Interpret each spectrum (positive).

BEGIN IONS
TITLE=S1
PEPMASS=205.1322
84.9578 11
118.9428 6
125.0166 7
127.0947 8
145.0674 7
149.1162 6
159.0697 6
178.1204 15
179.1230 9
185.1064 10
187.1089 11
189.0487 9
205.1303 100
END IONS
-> Ion formula C10H18N2NaO+; adduct and structure open. A better scan would help confirm this. RT 3.4 min.

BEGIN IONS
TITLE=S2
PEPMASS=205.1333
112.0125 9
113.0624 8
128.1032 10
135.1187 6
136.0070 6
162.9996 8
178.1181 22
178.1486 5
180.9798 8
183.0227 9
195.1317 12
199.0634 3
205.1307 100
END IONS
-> Ion formula probably C10H18N2NaO+. A better scan would help confirm this. RT 3.4 min.

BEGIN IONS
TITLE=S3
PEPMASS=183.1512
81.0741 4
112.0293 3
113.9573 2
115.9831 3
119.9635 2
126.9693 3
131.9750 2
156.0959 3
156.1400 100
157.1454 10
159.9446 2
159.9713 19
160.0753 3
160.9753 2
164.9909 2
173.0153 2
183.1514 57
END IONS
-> Ion C10H19N2O+, likely [M+H]+ of C10H18N2O; structure open. A better scan would help confirm this. Estimated probability 0.86. RT 3.5 min.
Fragment ions: 156.1400 C9H18NO+; 183.1514 C10H19N2O+ precursor

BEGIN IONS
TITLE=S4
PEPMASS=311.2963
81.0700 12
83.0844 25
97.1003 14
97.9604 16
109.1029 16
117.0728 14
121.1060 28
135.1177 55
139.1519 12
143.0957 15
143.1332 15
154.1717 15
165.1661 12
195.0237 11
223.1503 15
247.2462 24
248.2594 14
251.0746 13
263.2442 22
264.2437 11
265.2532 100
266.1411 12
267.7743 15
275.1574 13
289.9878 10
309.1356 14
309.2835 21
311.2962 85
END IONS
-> Probably FA 18:1 ethyl ester, C20H38O2, as [M+H]+. Estimated probability 0.88. RT 3.7 min.
Fragment ions: 81.0700 C6H9+; 83.0844 C6H11+; 97.1003 C7H13+; 109.1029 C8H13+; 135.1177 C10H15+; 165.1661 C12H21+; 247.2462 C18H31+; 265.2532 C18H33O+; 311.2962 C20H39O2+ precursor

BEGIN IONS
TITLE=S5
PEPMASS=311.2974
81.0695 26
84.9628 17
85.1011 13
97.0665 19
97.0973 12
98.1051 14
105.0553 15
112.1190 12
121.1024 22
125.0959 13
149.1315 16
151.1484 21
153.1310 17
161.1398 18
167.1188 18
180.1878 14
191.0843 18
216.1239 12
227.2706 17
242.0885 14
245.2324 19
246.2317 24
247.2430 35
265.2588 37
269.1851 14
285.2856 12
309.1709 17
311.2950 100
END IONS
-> Ion formula probably C20H39O2+. Some main peaks are unassigned, so the spectrum may be mixed. RT 3.7 min.

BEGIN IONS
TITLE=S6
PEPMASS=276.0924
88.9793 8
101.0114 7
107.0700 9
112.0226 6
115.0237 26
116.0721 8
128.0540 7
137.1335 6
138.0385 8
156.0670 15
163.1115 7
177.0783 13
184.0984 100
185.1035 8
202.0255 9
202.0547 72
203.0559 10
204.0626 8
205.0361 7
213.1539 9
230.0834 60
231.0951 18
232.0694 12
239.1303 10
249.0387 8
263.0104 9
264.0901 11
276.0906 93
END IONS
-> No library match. Formula: undetermined. Fragments with one fitting formula: 116.0721 C5H10NO2+, 107.0700 C4H11O3+. RT 3.9 min.

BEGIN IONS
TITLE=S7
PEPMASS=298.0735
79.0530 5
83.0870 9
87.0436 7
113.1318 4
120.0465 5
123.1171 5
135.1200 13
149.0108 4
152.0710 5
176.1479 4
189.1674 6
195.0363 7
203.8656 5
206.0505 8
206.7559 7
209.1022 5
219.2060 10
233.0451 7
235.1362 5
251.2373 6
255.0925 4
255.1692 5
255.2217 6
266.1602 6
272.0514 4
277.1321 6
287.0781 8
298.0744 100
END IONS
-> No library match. Formula: undetermined. Fragments with one fitting formula: 87.0436 C4H7O2+, 83.0870 C6H11+. RT 3.9 min.

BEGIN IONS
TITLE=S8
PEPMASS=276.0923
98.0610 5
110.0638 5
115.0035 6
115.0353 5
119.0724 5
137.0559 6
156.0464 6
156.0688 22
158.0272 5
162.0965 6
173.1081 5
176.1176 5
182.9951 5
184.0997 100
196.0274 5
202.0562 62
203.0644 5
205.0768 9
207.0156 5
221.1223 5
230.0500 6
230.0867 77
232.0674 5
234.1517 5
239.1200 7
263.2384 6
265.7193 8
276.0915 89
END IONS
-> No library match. Formula candidates: C11H18NO5S+ 0.25. Losses from the precursor: CH2O2 to 230.0867. Fragments with one fitting formula: 115.0035 C4H3O4+. RT 3.9 min.

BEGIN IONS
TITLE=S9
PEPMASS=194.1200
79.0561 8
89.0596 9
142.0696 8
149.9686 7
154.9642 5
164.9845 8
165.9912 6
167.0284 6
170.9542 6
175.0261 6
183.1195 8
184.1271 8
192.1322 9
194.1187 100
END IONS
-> Ion formula probably C11H16NO2+. A better scan would help confirm this. RT 3.9 min.

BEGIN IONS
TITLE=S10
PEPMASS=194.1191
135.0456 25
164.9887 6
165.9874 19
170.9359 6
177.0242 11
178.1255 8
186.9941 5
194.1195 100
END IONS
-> Ion formula C11H16NO2+; adduct and structure open. A better scan would help confirm this. RT 4.0 min.

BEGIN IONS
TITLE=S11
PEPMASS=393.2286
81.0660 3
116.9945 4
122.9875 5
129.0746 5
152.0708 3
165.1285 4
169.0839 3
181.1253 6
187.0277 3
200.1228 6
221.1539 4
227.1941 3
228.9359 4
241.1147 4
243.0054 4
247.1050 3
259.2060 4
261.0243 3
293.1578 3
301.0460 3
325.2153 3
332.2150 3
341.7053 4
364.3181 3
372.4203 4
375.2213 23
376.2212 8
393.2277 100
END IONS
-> Ion formula probably C20H34NaO6+. RT 4.1 min.

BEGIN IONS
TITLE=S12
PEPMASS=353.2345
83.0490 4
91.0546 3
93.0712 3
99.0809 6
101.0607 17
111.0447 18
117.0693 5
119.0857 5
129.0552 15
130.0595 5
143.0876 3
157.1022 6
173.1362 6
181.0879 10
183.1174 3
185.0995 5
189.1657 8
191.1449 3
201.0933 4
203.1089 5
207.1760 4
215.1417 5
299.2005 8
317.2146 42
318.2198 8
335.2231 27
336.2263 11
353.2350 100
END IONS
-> Ion C20H33O5+, likely [M+H]+ of C20H32O5; structure open. Estimated probability 0.74. RT 4.1 min.
Candidates, with the chance of each: PGI2, CCCCCC(O)C=CC1C(O)CC2OC(=CCCCC(=O)O)CC21 as [M+H]+ 0.17; 6-keto-PGF1a, CCCCCC(O)C=CC1C(O)CC(O)C1CC(=O)CCCCC(=O)O as [M+H-H2O]+ 0.10; something else 0.73
Fragment ions: 83.0490 C5H7O+; 91.0546 C7H7+; 93.0712 C7H9+; 99.0809 C6H11O+; 101.0607 C5H9O2+; 111.0447 C6H7O2+; 117.0693 C9H9+; 119.0857 C9H11+; 129.0552 C6H9O3+; 143.0876 C11H11+; 157.1022 C12H13+; 181.0879 C10H13O3+; 183.1174 C14H15+; 189.1657 C14H21+; 191.1449 C13H19O+; 207.1760 C14H23O+; 299.2005 C20H27O2+; 317.2146 C20H29O3+; 335.2231 C20H31O4+; 353.2350 C20H33O5+ precursor

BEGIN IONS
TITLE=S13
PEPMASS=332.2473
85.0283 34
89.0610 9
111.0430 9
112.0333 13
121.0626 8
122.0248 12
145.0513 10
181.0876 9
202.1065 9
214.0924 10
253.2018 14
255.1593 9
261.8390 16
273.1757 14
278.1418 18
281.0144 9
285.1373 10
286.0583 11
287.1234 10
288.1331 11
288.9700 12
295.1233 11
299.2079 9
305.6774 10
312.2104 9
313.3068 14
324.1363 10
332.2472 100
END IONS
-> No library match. Formula: undetermined. Losses from the precursor: C3H9N to 273.1757. Fragments with one fitting formula: 89.0610 C4H9O2+. RT 4.1 min.

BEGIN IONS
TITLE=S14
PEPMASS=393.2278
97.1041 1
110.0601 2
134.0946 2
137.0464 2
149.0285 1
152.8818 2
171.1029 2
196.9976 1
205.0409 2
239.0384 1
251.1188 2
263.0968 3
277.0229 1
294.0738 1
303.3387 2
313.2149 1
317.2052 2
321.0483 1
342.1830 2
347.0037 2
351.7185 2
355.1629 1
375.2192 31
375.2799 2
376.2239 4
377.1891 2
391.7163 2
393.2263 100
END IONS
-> [M+Na]+ of C20H34O6; best candidate, uncertain: 6-keto-PGF1a, CCCCCC(O)C=CC1C(O)CC(O)C1CC(=O)CCCCC(=O)O. A better scan would help confirm this. Estimated probability 0.51. RT 4.1 min.
Candidates for C20H34O6 [M+Na]+, with the chance of each: 6-keto-PGF1a, CCCCCC(O)C=CC1C(O)CC(O)C1CC(=O)CCCCC(=O)O 0.51; something else 0.49
Fragment ions: 137.0464 C4H9O5+; 171.1029 C9H15O3+; 313.2149 C19H30NaO2+; 375.2192 C20H32NaO5+; 393.2263 C20H34NaO6+ precursor

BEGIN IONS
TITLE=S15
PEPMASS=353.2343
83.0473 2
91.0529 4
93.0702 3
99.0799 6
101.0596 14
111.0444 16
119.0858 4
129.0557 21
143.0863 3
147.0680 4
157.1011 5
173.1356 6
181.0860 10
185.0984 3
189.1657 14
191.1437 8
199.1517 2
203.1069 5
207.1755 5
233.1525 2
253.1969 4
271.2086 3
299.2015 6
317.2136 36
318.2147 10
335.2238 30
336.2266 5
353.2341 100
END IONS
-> Ion C20H33O5+, likely [M+H]+ of C20H32O5; structure open. Estimated probability 0.75. RT 4.2 min.
Candidates, with the chance of each: PGI2, CCCCCC(O)C=CC1C(O)CC2OC(=CCCCC(=O)O)CC21 as [M+H]+ 0.17; 6-keto-PGF1a, CCCCCC(O)C=CC1C(O)CC(O)C1CC(=O)CCCCC(=O)O as [M+H-H2O]+ 0.10; something else 0.73
Fragment ions: 93.0702 C7H9+; 99.0799 C6H11O+; 101.0596 C5H9O2+; 111.0444 C6H7O2+; 119.0858 C9H11+; 129.0557 C6H9O3+; 143.0863 C11H11+; 157.1011 C12H13+; 181.0860 C10H13O3+; 185.0984 C13H13O+; 189.1657 C14H21+; 191.1437 C13H19O+; 207.1755 C14H23O+; 253.1969 C19H25+; 271.2086 C19H27O+; 299.2015 C20H27O2+; 317.2136 C20H29O3+; 335.2238 C20H31O4+; 353.2341 C20H33O5+ precursor

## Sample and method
Species: Mus musculus
MS platform: maXis
Time: 6 months
Material: feces
Antibiotics: none
Method: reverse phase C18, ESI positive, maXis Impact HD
Genotype: Cd8a knockout
Strain: C57Bl/6
Health: obese, CD8KO
Extract: ethanol-water (9:1)
Treatment: high-fat diet
Project: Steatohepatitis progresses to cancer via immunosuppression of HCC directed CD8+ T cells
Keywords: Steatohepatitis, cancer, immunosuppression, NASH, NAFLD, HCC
